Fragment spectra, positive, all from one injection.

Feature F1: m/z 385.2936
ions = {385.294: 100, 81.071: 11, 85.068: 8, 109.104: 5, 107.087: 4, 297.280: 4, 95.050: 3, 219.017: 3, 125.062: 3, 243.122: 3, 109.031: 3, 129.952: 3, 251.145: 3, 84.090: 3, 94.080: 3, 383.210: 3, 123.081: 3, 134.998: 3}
No confident formula. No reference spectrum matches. RT 185 s.

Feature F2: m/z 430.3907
ions = {311.296: (100, "C20H39O2+"), 312.300: 22, 430.394: (13, "precursor"), 81.074: 11, 184.079: 8, 83.090: 5, 140.988: 5, 184.936: 4, 105.068: 4}
Ion formula probably C25H52NO4+. RT 183 s.

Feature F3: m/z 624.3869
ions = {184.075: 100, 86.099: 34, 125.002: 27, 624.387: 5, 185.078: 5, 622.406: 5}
Tentatively the lipid PC 22:1;O2 (C30H58NO10P, [M+H]+). RT 185 s.

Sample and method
Organisms in the study include: Mus musculus, Leishmania major
Mass spectrometer: maXis
Study: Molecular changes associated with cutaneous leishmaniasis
Keywords: Leishmania major, cutaneous leishmaniasis, footpads, cell culture, parasite
